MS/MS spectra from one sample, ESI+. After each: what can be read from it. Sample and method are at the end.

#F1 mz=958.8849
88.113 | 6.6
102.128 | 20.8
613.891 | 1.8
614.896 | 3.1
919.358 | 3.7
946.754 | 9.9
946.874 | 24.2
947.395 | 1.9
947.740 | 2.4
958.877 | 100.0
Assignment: Best ion formula, uncertain: C61H116NO6+. Elutes at 632 s.

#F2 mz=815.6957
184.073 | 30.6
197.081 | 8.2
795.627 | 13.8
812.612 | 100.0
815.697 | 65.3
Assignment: Best ion formula, uncertain: C47H96N2O6P+. This scan alone may not settle the call. Much of the strong signal is not assigned to this ion. Elutes at 575 s.

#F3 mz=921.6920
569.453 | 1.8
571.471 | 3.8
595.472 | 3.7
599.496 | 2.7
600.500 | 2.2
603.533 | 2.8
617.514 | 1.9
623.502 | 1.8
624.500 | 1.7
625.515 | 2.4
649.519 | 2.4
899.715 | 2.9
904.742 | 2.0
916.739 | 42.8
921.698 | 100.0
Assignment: Composition C59H94NaO6+; not identified further. Another ion of the same compound would help confirm this. Elutes at 590 s.

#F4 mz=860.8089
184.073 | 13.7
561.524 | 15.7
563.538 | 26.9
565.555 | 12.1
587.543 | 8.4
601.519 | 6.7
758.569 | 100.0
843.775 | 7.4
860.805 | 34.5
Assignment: Best ion formula, uncertain: C55H106NO5+. Elutes at 654 s.

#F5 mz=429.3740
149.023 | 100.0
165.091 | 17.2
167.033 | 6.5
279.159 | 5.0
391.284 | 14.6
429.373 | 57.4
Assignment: Best ion formula, uncertain: C29H49O2+. This scan alone may not settle the call. Much of the strong signal is not assigned to this ion. Elutes at 568 s.

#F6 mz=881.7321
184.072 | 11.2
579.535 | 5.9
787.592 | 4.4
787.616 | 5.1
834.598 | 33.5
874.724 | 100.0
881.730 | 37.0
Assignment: Best ion formula, uncertain: C55H97N2O6+. Another ion of the same compound would help confirm this. Much of the strong signal is not assigned to this ion. Elutes at 582 s.

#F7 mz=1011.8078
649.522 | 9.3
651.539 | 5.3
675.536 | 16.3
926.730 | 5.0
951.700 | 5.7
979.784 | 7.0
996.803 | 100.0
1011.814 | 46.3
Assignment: Best ion formula, uncertain: C65H107N2O6+. Another ion of the same compound would help confirm this. Elutes at 608 s.

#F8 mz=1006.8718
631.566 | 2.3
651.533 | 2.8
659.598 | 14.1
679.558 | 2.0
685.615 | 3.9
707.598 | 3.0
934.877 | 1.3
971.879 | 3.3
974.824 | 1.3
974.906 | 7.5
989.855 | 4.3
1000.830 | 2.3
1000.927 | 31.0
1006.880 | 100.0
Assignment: Composition C65H116NO6+; not identified further. Elutes at 657 s.

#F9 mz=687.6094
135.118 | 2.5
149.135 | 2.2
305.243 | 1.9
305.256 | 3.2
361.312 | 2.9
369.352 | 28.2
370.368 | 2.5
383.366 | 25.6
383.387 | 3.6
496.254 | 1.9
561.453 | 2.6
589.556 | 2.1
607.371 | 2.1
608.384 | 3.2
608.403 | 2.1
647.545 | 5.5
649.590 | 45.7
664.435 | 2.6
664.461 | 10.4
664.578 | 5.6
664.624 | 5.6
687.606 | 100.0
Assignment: Formula candidates: C48H79O2+ (46% of fragment height). Top candidate: [M+H]+ of C48H78O2. Assuming C48H79O2+: fragment formulas: 649.590 C45H77O2+, 383.387 C25H51O2+, 383.366 C28H47+, 369.352 C27H45+, 361.312 C24H41O2+, 135.118 C10H15+. Elutes at 648 s.

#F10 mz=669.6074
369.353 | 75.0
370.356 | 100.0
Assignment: Formula candidates: C47H77N2+ (97% of fragment height). Elutes at 664 s.

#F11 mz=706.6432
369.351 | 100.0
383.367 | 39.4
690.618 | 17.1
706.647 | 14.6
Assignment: Tentatively the lipid CE 21:3 (C48H80O2, [M+NH4]+). Elutes at 661 s.
Assigned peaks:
- 369.351 = C27H45+
- 383.367 = C28H47+
- 690.618 = C47H80NO2+ (CH4 lost)
- 706.647 = C48H84NO2+ precursor

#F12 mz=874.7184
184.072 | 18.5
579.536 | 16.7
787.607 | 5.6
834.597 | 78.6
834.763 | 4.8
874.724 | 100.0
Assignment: Best ion formula, uncertain: C50H101NO8P+. This scan alone may not settle the call. Elutes at 582 s.

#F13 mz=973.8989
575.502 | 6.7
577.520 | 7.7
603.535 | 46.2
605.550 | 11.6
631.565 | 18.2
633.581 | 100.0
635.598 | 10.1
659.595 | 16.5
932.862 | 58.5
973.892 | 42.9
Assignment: Best ion formula, uncertain: C61H117N2O6+. Another ion of the same compound would help confirm this. Elutes at 670 s.
Assigned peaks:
- 577.520 = C37H69O4+
- 635.598 = C41H79O4+
- 932.862 = C59H114NO6+ (C2H3N lost)
- 973.892 = C61H117N2O6+ precursor

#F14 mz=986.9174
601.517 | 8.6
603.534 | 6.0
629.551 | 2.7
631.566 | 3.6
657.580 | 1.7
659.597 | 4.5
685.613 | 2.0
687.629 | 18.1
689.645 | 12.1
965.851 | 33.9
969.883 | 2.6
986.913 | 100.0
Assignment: Composition C63H120NO6+; not identified further. Elutes at 685 s.
Assigned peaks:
- 601.517 = C39H69O4+
- 603.534 = C39H71O4+
- 629.551 = C41H73O4+
- 631.566 = C41H75O4+
- 657.580 = C43H77O4+
- 659.597 = C43H79O4+
- 685.613 = C45H81O4+
- 687.629 = C45H83O4+
- 689.645 = C45H85O4+
- 969.883 = C63H117O6+ (NH3 lost)
- 986.913 = C63H120NO6+ precursor

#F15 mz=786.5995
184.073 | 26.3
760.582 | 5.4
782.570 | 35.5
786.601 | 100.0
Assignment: Best ion formula, uncertain: C44H85NO8P+. Elutes at 597 s.

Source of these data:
Organism: Mus musculus
Treatment: maternal Mediterranean high-fat diet, no BPA
Time: 10 months
Material: plasma
Data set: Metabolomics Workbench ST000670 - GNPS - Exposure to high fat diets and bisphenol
